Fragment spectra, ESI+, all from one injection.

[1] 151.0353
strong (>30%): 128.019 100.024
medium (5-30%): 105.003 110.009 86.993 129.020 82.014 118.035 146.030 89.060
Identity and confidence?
Probably not a sample metabolite as such: magnesium adduct ion, MgC5H7N2O2+. Eluted at 4.3 min.

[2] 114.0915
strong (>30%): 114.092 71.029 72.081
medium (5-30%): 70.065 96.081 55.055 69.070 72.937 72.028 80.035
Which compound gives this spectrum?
C6H12NO+; most likely C6H11NO as [M+H]+. No structure assigned. Eluted at 4.3 min.
Annotated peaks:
- m/z 55.055 C4H7+ (loss of C2H5NO)
- m/z 69.070 C5H9+ (loss of CH3NO)
- m/z 70.065 C4H8N+ (loss of C2H4O)
- m/z 72.081 C4H10N+ (loss of C2H2O)
- m/z 96.081 C6H10N+ (loss of H2O)
- m/z 114.092 precursor
Ranked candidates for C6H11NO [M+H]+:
- 3-iminohexan-2-one, CCCC(=N)C(C)=O: 0.08
- 2-Acetylpyrrolidine, CC(=O)C1CCCN1: 0.05
- 5-iminohexan-2-one, CC(=N)CCC(C)=O: 0.03
- other: 0.84

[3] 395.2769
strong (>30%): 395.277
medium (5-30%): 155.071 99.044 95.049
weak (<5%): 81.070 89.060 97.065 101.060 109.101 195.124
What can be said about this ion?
Low-mass fragments fit 155.071 C8H11O3+, 109.101 C8H13+, 101.060 C5H9O2+, 99.044 C5H7O2+, 97.065 C6H9O+, 95.049 C6H7O+, 89.060 C4H9O2+, 81.070 C6H9+. Commonly read as 89.060 (polyethylene glycol unit), though other structures fit. Eluted at 4.3 min.

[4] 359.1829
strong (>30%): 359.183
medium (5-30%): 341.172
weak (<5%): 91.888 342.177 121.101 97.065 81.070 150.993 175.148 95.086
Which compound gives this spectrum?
Ion formula probably C19H28NaO5+. Eluted at 4.3 min.
Annotated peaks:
- m/z 81.070 C6H9+
- m/z 95.086 C7H11+
- m/z 97.065 C6H9O+
- m/z 121.101 C9H13+
- m/z 175.148 C13H19+
- m/z 341.172 C19H26NaO4+ (loss of H2O)
- m/z 359.183 precursor

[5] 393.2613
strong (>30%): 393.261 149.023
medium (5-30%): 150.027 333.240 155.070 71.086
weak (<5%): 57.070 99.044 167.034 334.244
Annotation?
C21H38NaO5+; most likely C21H38O5 as [M+Na]+. No structure assigned. Eluted at 4.3 min.

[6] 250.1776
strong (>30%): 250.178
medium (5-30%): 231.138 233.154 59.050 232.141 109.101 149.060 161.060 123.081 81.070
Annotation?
The ion is C13H25NNaO2+. Another ion of the same compound would help confirm this. Eluted at 4.3 min.

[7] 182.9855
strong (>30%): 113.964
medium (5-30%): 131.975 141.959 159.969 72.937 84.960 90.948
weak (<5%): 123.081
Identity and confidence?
Likely inorganic or metal-containing ion. Eluted at 4.4 min.

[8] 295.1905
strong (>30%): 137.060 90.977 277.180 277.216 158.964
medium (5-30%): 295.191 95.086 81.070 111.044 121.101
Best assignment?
[M+H]+ of C17H26O4; a weak lead is 6-Gingerol, CCCCCC(O)CC(=O)CCc1ccc(O)c(OC)c1 or something close to it. Eluted at 4.4 min.
Annotated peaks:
- m/z 81.070 C6H9+
- m/z 95.086 C7H11+
- m/z 111.044 C6H7O2+
- m/z 121.101 C9H13+
- m/z 137.060 C8H9O2+
- m/z 277.180 C17H25O3+ (loss of H2O)
- m/z 295.191 precursor
Ranked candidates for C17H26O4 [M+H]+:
- 6-Gingerol, CCCCCC(O)CC(=O)CCc1ccc(O)c(OC)c1: 0.18
- Nordihydrocapsiate, COc1cc(COC(=O)CCCCCC(C)C)ccc1O: 0.04
- other: 0.78

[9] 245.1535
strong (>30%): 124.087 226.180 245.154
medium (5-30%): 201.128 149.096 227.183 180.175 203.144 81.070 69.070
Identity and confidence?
The ion is C16H21O2+. Another ion of the same compound would help confirm this. Eluted at 4.4 min.

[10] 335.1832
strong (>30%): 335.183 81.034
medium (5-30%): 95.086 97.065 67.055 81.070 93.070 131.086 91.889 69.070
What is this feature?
Ion formula probably C17H28NaO5+. Another ion of the same compound would help confirm this. Eluted at 4.4 min.
Annotated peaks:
- m/z 67.055 C5H7+
- m/z 69.070 C5H9+
- m/z 81.034 C5H5O+
- m/z 81.070 C6H9+
- m/z 93.070 C7H9+
- m/z 95.086 C7H11+
- m/z 97.065 C6H9O+
- m/z 131.086 C10H11+
- m/z 335.183 precursor

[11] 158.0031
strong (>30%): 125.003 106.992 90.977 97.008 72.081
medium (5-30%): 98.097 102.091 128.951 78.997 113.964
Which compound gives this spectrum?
Unassigned. Eluted at 4.4 min.

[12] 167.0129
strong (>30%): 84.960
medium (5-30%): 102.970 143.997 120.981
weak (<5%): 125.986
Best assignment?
Likely inorganic or metal-containing ion. Eluted at 4.5 min.

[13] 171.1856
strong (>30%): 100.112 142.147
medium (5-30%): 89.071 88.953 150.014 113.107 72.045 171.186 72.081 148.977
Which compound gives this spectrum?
C10H23N2+; most likely C10H22N2 as [M+H]+. No structure assigned. Eluted at 4.5 min.
Annotated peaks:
- m/z 72.081 C4H10N+ (loss of C6H13N)
- m/z 100.112 C6H14N+ (loss of C4H9N)
- m/z 113.107 C6H13N2+ (loss of C4H10)
- m/z 171.186 precursor

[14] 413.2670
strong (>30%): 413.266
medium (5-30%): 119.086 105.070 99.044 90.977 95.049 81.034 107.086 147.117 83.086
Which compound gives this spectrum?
Ion formula probably C24H38NaO4+. A better scan would help confirm this. Eluted at 4.5 min.
Annotated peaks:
- m/z 81.034 C5H5O+
- m/z 83.086 C6H11+
- m/z 95.049 C6H7O+
- m/z 99.044 C5H7O2+
- m/z 105.070 C8H9+
- m/z 107.086 C8H11+
- m/z 119.086 C9H11+
- m/z 147.117 C11H15+
- m/z 413.266 precursor
Ranked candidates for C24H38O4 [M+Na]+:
- 3a,7k-chenodeoxy-cholic-acid, CC(CCC(=O)O)C1CCC2C3C(=O)CC4CC(O)CCC4(C)C3CCC12C: 0.08
- tetradecyl (E)-3-(4-hydroxy-3-methoxyphenyl)prop-2-enoate, CCCCCCCCCCCCCCOC(=O)C=Cc1ccc(O)c(OC)c1: 0.04
- other: 0.88

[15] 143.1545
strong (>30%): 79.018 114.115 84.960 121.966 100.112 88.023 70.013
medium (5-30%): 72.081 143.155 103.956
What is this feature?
C8H19N2+; most likely C8H18N2 as [M+H]+. No structure assigned. Much of the strong signal is not assigned to this ion. Eluted at 4.5 min.

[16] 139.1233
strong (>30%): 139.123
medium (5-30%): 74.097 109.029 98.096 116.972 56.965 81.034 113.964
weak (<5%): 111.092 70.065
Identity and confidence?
Ion formula probably C8H15N2+. The call may need more than this one scan. Eluted at 4.5 min.

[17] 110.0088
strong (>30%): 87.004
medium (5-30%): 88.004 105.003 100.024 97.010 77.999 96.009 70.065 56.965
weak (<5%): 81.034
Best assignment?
Probably not a sample metabolite as such: magnesium adduct ion, MgC3H4NO2+. Eluted at 4.5 min.

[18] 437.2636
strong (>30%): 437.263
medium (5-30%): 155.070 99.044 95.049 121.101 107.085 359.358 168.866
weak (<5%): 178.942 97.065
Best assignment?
Low-mass fragments fit 155.070 C8H11O3+, 121.101 C9H13+, 107.085 C8H11+, 99.044 C5H7O2+, 97.065 C6H9O+, 95.049 C6H7O+. Eluted at 4.6 min.

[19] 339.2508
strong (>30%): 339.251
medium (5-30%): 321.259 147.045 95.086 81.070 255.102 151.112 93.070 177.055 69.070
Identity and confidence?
The ion is C18H36NaO4+. Another ion of the same compound would help confirm this. Eluted at 4.6 min.

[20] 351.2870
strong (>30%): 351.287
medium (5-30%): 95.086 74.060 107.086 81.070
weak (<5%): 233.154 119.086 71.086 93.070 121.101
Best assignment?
Low-mass fragments fit 121.101 C9H13+, 119.086 C9H11+, 107.086 C8H11+, 95.086 C7H11+, 93.070 C7H9+, 81.070 C6H9+, 74.060 C3H8NO+, 71.086 C5H11+. Eluted at 4.6 min.

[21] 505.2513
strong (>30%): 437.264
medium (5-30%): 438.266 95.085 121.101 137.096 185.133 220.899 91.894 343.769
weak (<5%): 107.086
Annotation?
Low-mass fragments fit 137.096 C9H13O+, 121.101 C9H13+, 95.085 C7H11+. Eluted at 4.6 min.

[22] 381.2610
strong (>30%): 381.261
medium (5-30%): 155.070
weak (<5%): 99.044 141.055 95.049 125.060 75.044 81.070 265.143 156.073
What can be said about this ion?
Ion formula probably C20H38NaO5+. Another ion of the same compound would help confirm this. Eluted at 4.7 min.
Annotated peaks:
- m/z 75.044 C3H7O2+
- m/z 81.070 C6H9+
- m/z 95.049 C6H7O+
- m/z 99.044 C5H7O2+
- m/z 125.060 C7H9O2+
- m/z 141.055 C7H9O3+
- m/z 155.070 C8H11O3+
- m/z 381.261 precursor

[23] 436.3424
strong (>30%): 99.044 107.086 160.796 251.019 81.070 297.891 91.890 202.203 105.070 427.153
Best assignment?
The ion is C26H46NO4+. Much of the strong signal is not assigned to this ion. Eluted at 4.7 min.

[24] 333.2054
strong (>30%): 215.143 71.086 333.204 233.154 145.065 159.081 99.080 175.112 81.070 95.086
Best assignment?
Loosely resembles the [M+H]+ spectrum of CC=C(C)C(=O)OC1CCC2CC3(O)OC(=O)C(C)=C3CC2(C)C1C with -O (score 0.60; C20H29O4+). Ranked ion formulas (unconfirmed): C20H29O4+, score 0.67. If C20H29O4+: fragment formulas: 233.154 C15H21O2+, 215.143 C15H19O+, 175.112 C12H15O+, 159.081 C11H11O+, 145.065 C10H9O+, 99.080 C6H11O+, 95.086 C7H11+, 81.070 C6H9+, 71.086 C5H11+. Eluted at 4.7 min.

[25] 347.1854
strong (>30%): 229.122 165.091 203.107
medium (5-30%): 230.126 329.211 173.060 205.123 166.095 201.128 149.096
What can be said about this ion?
C20H27O5+; most likely C20H26O5 as [M+H]+. No structure assigned. Eluted at 4.7 min.
Annotated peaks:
- m/z 149.096 C10H13O+
- m/z 165.091 C10H13O2+
- m/z 173.060 C11H9O2+
- m/z 201.128 C14H17O+
- m/z 203.107 C13H15O2+
- m/z 205.123 C13H17O2+
- m/z 229.122 C15H17O2+

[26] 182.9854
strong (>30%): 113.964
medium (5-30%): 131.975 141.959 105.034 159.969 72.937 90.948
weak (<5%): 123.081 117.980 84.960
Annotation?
Likely inorganic or metal-containing ion. Eluted at 4.8 min.

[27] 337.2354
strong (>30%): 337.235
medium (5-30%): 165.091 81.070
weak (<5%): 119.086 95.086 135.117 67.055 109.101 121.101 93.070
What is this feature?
C18H34NaO4+; most likely C18H34O4 as [M+Na]+. No structure assigned. A better scan would help confirm this. Eluted at 4.8 min.
Annotated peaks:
- m/z 67.055 C5H7+
- m/z 81.070 C6H9+
- m/z 93.070 C7H9+
- m/z 95.086 C7H11+
- m/z 109.101 C8H13+
- m/z 119.086 C9H11+
- m/z 121.101 C9H13+
- m/z 135.117 C10H15+
- m/z 165.091 C10H13O2+
- m/z 337.235 precursor

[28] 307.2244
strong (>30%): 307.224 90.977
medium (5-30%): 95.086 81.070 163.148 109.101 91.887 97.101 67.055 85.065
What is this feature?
Ion formula probably C17H32NaO3+. May be an in-source fragment. Eluted at 4.8 min.
Annotated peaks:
- m/z 67.055 C5H7+
- m/z 81.070 C6H9+
- m/z 85.065 C5H9O+
- m/z 95.086 C7H11+
- m/z 97.101 C7H13+
- m/z 109.101 C8H13+
- m/z 163.148 C12H19+
- m/z 307.224 precursor

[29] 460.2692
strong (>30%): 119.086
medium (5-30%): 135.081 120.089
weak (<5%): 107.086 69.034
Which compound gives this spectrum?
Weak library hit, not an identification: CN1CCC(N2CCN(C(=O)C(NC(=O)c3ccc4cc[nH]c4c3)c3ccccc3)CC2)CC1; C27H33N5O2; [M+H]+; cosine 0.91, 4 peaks. Low-mass fragments fit 135.081 C9H11O+, 119.086 C9H11+. Eluted at 4.8 min.

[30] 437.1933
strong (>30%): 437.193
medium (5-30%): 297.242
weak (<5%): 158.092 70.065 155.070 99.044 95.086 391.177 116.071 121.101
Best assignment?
Low-mass fragments fit 158.092 C6H12N3O2+, 155.070 C8H11O3+, 121.101 C9H13+, 116.071 C5H10NO2+, 99.044 C5H7O2+, 95.086 C7H11+, 70.065 C4H8N+. Commonly read as 70.065 (proline immonium), though other structures fit. Eluted at 4.8 min.

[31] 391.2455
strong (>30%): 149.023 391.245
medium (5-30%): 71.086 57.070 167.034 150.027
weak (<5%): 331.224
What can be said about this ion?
C21H36NaO5+; most likely C21H36O5 as [M+Na]+. No structure assigned. A better scan would help confirm this. Eluted at 4.8 min.
Annotated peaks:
- m/z 57.070 C4H9+
- m/z 71.086 C5H11+
- m/z 149.023 C8H5O3+
- m/z 167.034 C8H7O4+
- m/z 331.224 C19H32NaO3+ (loss of C2H4O2)
- m/z 391.245 precursor

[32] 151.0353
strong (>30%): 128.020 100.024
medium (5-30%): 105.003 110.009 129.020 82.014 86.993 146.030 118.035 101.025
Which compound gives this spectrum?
Probably not a sample metabolite as such: magnesium adduct ion, MgC5H7N2O2+. Eluted at 4.8 min.

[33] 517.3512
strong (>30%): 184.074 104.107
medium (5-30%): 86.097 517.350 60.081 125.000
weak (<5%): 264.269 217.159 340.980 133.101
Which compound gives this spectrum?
Low-mass fragments fit 104.107 C5H14NO+, 86.097 C5H12N+, 60.081 C3H10N+. Commonly read as 104.107 (choline), though other structures fit. Eluted at 4.9 min.

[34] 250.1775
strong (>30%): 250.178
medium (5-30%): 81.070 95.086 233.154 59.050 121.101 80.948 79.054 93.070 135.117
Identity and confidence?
[M+Na]+ of C13H25NO2; a weak lead is 13-aminotridec-8-enoic acid, NCCCCC=CCCCCCCC(=O)O or something close to it. Likely class: Fatty Acyls. Another ion of the same compound would help confirm this. Eluted at 4.9 min.
Annotated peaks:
- m/z 59.050 C3H7O+
- m/z 79.054 C6H7+
- m/z 81.070 C6H9+
- m/z 93.070 C7H9+
- m/z 95.086 C7H11+
- m/z 121.101 C9H13+
- m/z 135.117 C10H15+
- m/z 250.178 precursor
